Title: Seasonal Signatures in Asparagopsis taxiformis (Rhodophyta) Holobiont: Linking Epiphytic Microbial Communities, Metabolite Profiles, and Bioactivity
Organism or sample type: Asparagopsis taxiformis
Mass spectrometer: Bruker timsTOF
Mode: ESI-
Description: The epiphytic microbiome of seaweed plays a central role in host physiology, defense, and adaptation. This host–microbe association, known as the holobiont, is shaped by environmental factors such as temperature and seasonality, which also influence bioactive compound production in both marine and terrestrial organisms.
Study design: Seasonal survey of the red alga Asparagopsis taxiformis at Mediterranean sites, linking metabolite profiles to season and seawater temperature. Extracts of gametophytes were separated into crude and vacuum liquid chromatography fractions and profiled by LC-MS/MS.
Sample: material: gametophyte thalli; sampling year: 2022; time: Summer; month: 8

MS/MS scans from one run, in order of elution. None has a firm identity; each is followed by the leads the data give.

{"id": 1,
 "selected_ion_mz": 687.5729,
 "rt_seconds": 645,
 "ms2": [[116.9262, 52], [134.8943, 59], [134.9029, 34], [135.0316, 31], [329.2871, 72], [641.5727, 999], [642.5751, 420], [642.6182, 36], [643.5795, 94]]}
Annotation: Reads as inorganic or metal-containing ion.

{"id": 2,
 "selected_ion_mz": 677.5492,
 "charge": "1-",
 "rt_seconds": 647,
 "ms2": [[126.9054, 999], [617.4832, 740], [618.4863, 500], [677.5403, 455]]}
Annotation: Best ion formula, uncertain: C39H78ClO6-. This ion alone may not settle the call. Some main peaks are unassigned, so the spectrum may be mixed.

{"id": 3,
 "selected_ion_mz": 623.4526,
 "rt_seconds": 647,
 "ms2": [[135.0466, 483], [137.0258, 765], [171.1386, 999, "C10H19O2-"], [255.1599, 564, "C14H23O4-"], [319.1942, 411], [363.1805, 435], [449.3275, 902, "C27H45O5-"], [493.3172, 814, "C28H45O7-"], [623.4525, 975, "C36H63O8- precursor"]]}
Annotation: Best ion formula, uncertain: C36H63O8-.

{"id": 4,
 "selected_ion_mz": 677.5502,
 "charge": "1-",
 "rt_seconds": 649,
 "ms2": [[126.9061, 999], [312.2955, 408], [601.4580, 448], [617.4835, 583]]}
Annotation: Best ion formula, uncertain: C39H78ClO6-. This ion alone may not settle the call. Some main peaks are unassigned, so the spectrum may be mixed.

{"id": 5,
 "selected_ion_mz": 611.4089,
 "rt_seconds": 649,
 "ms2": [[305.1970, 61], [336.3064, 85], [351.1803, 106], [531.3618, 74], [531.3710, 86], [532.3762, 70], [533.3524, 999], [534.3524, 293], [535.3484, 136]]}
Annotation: Best ion formula, uncertain: C35H60ClO6-. This ion alone may not settle the call. Some main peaks are unassigned, so the spectrum may be mixed.

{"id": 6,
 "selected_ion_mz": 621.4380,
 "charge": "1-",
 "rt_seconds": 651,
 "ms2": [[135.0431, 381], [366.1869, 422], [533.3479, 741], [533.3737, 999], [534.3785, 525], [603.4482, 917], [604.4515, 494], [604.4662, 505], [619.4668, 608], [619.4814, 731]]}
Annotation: Composition C36H61O8-; not identified further. This scan alone may not settle the call. Some main peaks are unassigned, so the spectrum may be mixed.

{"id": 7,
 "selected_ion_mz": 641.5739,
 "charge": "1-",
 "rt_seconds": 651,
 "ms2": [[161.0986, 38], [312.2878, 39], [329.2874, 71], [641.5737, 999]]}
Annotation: Best ion formula, uncertain: C39H77O6-. This scan alone may not settle the call.

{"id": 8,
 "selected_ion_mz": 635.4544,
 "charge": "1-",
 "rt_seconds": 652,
 "ms2": [[119.0359, 999, "C4H7O4-"], [161.0464, 614, "C6H9O5-"], [179.0542, 700], [575.4393, 299]]}
Annotation: Composition C37H63O8-; not identified further. This scan alone may not settle the call.

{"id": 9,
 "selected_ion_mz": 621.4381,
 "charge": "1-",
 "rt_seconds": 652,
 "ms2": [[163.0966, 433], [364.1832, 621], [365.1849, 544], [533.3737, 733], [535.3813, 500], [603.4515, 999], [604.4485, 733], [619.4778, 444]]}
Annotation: Best ion formula, uncertain: C36H61O8-. This scan alone may not settle the call. Some main peaks are unassigned, so the spectrum may be mixed.

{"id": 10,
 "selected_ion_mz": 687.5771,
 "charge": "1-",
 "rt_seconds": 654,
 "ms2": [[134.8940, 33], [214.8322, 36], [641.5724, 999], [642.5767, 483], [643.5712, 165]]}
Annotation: Reads as inorganic or metal-containing ion.

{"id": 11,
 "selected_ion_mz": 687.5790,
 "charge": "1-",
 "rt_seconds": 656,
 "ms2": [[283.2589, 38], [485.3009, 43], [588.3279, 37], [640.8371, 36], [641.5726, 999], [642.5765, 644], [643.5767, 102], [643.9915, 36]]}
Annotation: Reads as inorganic or metal-containing ion.

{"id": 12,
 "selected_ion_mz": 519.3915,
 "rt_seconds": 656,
 "ms2": [[473.3543, 40], [473.3857, 999, "C27H53O6-"], [473.8576, 45], [474.3875, 285], [475.3839, 67]]}
Annotation: Best ion formula, uncertain: C28H55O8-. This scan alone may not settle the call.

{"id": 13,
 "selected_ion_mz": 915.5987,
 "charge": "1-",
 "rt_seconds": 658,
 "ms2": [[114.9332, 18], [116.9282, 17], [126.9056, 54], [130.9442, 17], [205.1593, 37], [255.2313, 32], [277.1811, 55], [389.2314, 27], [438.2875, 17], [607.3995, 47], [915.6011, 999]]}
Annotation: Best ion formula, uncertain: C56H83O10-. This scan alone may not settle the call.

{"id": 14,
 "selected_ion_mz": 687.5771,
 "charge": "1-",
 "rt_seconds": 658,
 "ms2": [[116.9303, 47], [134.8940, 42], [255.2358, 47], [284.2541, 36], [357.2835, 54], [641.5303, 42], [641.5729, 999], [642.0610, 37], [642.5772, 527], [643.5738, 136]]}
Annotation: Reads as inorganic or metal-containing ion.

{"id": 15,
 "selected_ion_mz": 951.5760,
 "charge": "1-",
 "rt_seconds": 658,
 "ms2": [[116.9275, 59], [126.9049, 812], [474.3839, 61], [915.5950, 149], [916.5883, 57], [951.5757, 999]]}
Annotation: Best ion formula, uncertain: C56H84ClO10-. This ion alone may not settle the call.

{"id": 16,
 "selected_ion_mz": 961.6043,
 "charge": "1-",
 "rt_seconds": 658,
 "ms2": [[116.9295, 70], [126.9051, 362], [915.5982, 999, "C49H88O13P-"], [916.1113, 38], [916.2563, 37], [916.6036, 787, "C49H89O13P-•"], [917.6002, 199], [917.6579, 34], [961.6126, 41, "C50H90O15P- precursor"]]}
Annotation: Best ion formula, uncertain: C50H90O15P-.

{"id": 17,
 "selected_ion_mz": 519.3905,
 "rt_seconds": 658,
 "ms2": [[115.0403, 44, "C5H7O3-"], [126.9064, 65], [219.0882, 57, "C9H15O6-"], [415.8482, 42], [473.3857, 999, "C27H53O6-"], [474.3880, 279], [475.3801, 78]]}
Annotation: Best ion formula, uncertain: C28H55O8-.

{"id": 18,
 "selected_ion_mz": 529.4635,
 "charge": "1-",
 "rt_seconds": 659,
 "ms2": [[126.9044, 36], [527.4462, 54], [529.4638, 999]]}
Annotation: Best ion formula, uncertain: C35H61O3-.

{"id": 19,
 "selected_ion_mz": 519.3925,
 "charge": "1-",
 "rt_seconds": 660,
 "ms2": [[126.9044, 70], [473.3858, 999, "C27H53O6-"], [474.3895, 423], [475.3870, 79]]}
Annotation: Best ion formula, uncertain: C28H55O8-. This scan alone may not settle the call.

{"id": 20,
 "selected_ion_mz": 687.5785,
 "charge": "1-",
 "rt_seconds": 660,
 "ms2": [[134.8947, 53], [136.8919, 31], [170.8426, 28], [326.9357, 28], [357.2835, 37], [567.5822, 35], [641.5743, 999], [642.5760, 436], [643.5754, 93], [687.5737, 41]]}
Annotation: Reads as inorganic or metal-containing ion.

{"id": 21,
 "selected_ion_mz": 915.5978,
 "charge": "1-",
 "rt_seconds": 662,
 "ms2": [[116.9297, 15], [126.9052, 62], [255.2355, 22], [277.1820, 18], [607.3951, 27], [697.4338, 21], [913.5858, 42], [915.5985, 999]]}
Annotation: Best ion formula, uncertain: C56H83O10-. This scan alone may not settle the call.

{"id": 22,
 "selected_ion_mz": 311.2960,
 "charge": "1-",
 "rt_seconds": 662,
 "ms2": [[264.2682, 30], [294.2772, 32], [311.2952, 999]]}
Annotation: Composition C20H39O2-; not identified further. This scan alone may not settle the call.

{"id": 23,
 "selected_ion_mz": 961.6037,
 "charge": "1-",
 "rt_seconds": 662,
 "ms2": [[116.9298, 63], [126.9053, 103], [915.6001, 999, "C49H88O13P-"], [916.6021, 451], [917.6084, 170], [918.3724, 32]]}
Annotation: Best ion formula, uncertain: C50H90O15P-.

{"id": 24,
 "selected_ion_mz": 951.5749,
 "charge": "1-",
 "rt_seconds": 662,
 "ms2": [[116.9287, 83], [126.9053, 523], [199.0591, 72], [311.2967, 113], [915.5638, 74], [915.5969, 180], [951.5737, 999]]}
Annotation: Best ion formula, uncertain: C56H84ClO10-. This ion alone may not settle the call.

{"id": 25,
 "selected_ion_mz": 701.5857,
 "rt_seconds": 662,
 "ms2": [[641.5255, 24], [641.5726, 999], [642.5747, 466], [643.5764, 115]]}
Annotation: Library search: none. Formula candidates: C41H82O6P- 0.65.
